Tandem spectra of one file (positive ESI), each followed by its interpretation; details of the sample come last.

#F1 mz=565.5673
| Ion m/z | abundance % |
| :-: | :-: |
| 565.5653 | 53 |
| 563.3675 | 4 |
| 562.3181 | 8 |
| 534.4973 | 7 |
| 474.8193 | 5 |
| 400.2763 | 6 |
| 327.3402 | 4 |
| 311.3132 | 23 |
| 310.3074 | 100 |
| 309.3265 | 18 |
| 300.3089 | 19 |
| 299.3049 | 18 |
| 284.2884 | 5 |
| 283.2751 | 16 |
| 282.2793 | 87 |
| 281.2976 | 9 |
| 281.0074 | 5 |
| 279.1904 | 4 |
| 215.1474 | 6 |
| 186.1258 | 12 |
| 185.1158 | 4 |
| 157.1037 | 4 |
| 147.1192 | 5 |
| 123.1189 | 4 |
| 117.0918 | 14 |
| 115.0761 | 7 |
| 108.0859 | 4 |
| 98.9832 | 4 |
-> Composition C36H73N2O2+; not identified further. This scan alone may not settle the call. Retention time: 530 s.

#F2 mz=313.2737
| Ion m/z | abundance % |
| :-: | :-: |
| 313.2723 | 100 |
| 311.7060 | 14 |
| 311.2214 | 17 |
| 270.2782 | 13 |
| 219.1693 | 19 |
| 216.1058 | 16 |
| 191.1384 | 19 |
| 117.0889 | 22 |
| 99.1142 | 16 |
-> Best ion formula, uncertain: C19H37O3+. This scan alone may not settle the call. Retention time: 531 s.

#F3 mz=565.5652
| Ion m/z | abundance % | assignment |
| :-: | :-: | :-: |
| 565.5685 | 100 | C36H73N2O2+ precursor |
| 563.3351 | 6 |  |
| 552.5159 | 5 |  |
| 547.5352 | 3 |  |
| 545.3691 | 2 |  |
| 327.3364 | 13 | C20H43N2O+ |
| 312.3203 | 3 |  |
| 311.3124 | 15 |  |
| 310.3118 | 60 | C20H40NO+ |
| 309.3255 | 10 | C20H41N2+ |
| 300.3048 | 3 |  |
| 299.3062 | 13 | C18H39N2O+ |
| 298.2727 | 3 | C18H36NO2+ |
| 293.7083 | 3 |  |
| 283.2834 | 15 |  |
| 282.8726 | 3 |  |
| 282.2780 | 74 | C18H36NO+ |
| 281.2953 | 13 | C18H37N2+ |
| 280.2668 | 5 |  |
| 273.1805 | 3 |  |
| 272.2659 | 2 |  |
| 265.2756 | 3 |  |
| 262.2491 | 8 |  |
| 244.1717 | 3 |  |
| 227.0484 | 3 |  |
| 186.1239 | 4 |  |
| 173.1239 | 2 |  |
| 81.0325 | 4 | C5H5O+ |
-> Likely N-[2-(hexadecanoylamino)ethyl]octadecanamide, CCCCCCCCCCCCCCCCCC(=O)NCCNC(=O)CCCCCCCCCCCCCCC or a close isomer (C36H72N2O2, [M+H]+). (p = 0.71). Retention time: 532 s.
Chance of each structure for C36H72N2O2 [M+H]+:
N-[2-(hexadecanoylamino)ethyl]octadecanamide, CCCCCCCCCCCCCCCCCC(=O)NCCNC(=O)CCCCCCCCCCCCCCC, p=0.71
none of these, p=0.29

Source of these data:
Source: Homo sapiens
Instrument: maXis impact HD
Sample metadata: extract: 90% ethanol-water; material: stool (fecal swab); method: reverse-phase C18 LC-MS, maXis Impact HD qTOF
Study: American Gut Phase 1 - Metabolomics
MassIVE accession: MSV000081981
